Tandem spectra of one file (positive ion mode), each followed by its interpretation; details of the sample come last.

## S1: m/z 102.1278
41.0391 / 138 C3H5+ (loss of C3H11N) | 44.0503 / 131 C2H6N+ (loss of C4H10) | 46.0295 / 70 | 46.0656 / 507 C2H8N+ (loss of C4H8) | 56.0491 / 48 |
57.0692 / 88 C4H9+ (loss of C2H7N) | 57.9351 / 20 | 58.0653 / 999 C3H8N+ (loss of C3H8) | 59.0726 / 34 | 69.9413 / 25 |
72.0801 / 204 C4H10N+ (loss of C2H6) | 72.9370 / 36 | 73.9367 / 72 | 74.0969 / 641 C4H12N+ (loss of C2H4) | 83.9289 / 49 |
87.0679 / 60 | 102.1279 / 669 C6H16N+ precursor
Annotation?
[M+H]+ of C6H15N; a weak lead is Triethylamine, CCN(CC)CC or something close to it. Likely class: Organonitrogen compounds. (p = 0.50). Retention 18.4 min.
Candidates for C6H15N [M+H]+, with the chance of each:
Triethylamine, CCN(CC)CC 47%
not listed 53%

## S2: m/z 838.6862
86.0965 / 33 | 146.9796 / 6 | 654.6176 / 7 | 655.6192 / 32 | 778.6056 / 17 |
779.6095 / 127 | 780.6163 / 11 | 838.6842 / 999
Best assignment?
Tentative composition C47H95N2NaO6P+. The selected precursor is its M+1 isotope peak. Retention 18.3 min.

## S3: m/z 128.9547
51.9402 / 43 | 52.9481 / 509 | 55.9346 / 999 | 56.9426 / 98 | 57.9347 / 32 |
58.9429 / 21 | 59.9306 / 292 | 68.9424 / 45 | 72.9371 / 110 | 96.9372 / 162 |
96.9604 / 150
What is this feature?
Reads as inorganic or metal-containing ion. (p = 0.80). Retention 19.1 min.

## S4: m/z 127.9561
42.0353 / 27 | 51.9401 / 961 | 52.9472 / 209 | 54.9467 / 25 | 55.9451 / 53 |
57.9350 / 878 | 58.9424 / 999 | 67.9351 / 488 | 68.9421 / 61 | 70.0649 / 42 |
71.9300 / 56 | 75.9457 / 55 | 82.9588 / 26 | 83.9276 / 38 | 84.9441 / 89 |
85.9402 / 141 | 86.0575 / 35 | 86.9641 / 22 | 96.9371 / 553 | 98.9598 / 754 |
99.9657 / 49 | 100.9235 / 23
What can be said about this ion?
Reads as inorganic or metal-containing ion. (p = 0.80). Retention 18.7 min.

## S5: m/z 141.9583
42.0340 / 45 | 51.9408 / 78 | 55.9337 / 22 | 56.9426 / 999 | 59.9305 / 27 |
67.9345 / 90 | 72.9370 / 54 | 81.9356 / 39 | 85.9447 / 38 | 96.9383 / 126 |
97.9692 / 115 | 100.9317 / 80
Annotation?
Reads as inorganic or metal-containing ion. (p = 0.80). Retention 19.1 min.

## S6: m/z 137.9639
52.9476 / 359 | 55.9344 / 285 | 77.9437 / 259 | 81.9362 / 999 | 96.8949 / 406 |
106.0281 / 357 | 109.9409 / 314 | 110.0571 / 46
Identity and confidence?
Reads as inorganic or metal-containing ion. (p = 0.65). Retention 18.9 min.

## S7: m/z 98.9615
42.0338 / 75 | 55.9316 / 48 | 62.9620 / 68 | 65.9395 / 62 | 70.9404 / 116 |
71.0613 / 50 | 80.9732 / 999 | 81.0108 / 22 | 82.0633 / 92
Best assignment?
Reads as inorganic or metal-containing ion. (p = 0.80). Retention 18.9 min.

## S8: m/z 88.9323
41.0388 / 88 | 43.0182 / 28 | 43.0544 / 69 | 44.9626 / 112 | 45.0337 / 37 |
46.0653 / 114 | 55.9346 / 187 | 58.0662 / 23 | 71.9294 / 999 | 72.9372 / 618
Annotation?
Reads as inorganic or metal-containing ion. (p = 0.80). Retention 19.0 min.

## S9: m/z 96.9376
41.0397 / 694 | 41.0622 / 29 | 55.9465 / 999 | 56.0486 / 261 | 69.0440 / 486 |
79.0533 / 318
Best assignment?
Reads as inorganic or metal-containing ion. A better scan would help confirm this. (p = 0.78). Retention 18.2 min.

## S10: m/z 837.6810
146.9784 / 13 | 355.0757 / 11 | 357.0654 / 12 | 393.2252 / 14 | 403.2208 / 6 |
487.8619 / 9 | 519.3101 / 19 | 581.3854 / 10 | 586.2913 / 5 | 632.6188 / 10 |
652.3256 / 6 | 652.5167 / 10 | 654.5005 / 6 | 654.6079 / 44 | 655.6201 / 19 |
707.2426 / 11 | 720.5156 / 15 | 738.9515 / 23 | 769.5981 / 8 | 778.5612 / 26 |
778.6089 / 148 C44H86NNaO6P+ (loss of C3H9N) | 779.6095 / 20 | 780.1577 / 6 | 792.5232 / 9 | 815.4747 / 9 |
837.6783 / 999 C47H95N2NaO6P+ precursor
Which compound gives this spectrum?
C47H95N2NaO6P+; most likely C47H95N2O6P as [M+Na]+. No structure assigned. Likely class: Sphingolipids. (p = 0.76). Retention 18.7 min.

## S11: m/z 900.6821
81.0689 / 14 C6H9+ | 85.1011 / 20 C6H13+ | 86.0958 / 68 C5H12N+ | 101.1150 / 11 | 158.9609 / 20 |
169.9843 / 7 C2H5NO6P+ | 226.9520 / 9 | 263.1618 / 9 C14H24NaO3+ | 324.9886 / 7 | 483.3814 / 11 |
538.9306 / 8 | 555.4470 / 8 | 557.4114 / 8 C35H58O3P+ | 560.8708 / 10 | 573.4841 / 11 |
626.5985 / 16 | 627.6030 / 11 C41H80NaO2+ | 686.6013 / 30 | 692.7238 / 5 C46H94NO2+ | 695.6497 / 15 C51H83+ |
702.6044 / 6 | 717.6171 / 9 | 747.9407 / 5 | 748.6429 / 19 | 749.6494 / 14 |
780.5667 / 9 | 787.1835 / 11 | 832.5717 / 29 | 841.6035 / 111 C49H87NaO7P+ (loss of C3H9N) | 842.6050 / 26 |
843.0478 / 6 | 843.3777 / 8 | 856.6078 / 10 | 895.1044 / 9 | 900.6791 / 999 C52H96NNaO7P+ precursor
Best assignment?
C52H96NNaO7P+; most likely C52H96NO7P as [M+Na]+. No structure assigned. Likely class: Glycerophospholipids. A better scan would help confirm this. (p = 0.73). Retention 18.9 min.

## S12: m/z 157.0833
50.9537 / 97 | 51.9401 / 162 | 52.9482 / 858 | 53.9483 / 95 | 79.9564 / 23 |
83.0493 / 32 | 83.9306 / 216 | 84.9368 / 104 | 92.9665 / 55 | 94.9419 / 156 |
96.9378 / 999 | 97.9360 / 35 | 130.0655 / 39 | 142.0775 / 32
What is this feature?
Reads as inorganic or metal-containing ion. (p = 0.80). Retention 18.5 min.

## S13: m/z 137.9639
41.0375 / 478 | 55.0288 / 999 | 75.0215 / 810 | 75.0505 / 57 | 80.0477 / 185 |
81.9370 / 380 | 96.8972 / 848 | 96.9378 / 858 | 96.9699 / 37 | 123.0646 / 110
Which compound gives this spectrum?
Reads as inorganic or metal-containing ion. A better scan would help confirm this. (p = 0.78). Retention 18.2 min.

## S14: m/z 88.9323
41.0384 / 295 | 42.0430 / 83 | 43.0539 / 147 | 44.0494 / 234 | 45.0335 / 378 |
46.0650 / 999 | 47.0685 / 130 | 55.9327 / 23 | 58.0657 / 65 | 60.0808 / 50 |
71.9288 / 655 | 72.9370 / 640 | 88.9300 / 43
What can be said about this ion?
Likely iron adduct ion: FeHO2+. (p = 0.97). Retention 18.5 min.

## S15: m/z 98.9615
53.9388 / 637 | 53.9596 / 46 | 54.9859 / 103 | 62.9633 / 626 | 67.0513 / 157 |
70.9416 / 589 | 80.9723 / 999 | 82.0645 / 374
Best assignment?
Reads as inorganic or metal-containing ion. (p = 0.80). Retention 18.4 min.

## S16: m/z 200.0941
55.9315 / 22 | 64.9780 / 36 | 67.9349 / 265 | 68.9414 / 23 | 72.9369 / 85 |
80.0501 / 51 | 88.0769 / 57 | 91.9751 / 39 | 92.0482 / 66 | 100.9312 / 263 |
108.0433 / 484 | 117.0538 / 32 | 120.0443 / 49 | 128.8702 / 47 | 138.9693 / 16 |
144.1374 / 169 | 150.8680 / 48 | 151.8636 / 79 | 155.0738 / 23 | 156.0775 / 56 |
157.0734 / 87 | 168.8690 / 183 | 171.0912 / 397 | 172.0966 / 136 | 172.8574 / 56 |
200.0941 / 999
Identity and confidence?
Low-mass fragments fit 171.0912 C11H11N2+, 80.0501 C5H6N+. Retention 18.6 min.

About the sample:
Organism or sample type: Homo sapiens
MS platform: 6545 Q-TOF LC/MS
Study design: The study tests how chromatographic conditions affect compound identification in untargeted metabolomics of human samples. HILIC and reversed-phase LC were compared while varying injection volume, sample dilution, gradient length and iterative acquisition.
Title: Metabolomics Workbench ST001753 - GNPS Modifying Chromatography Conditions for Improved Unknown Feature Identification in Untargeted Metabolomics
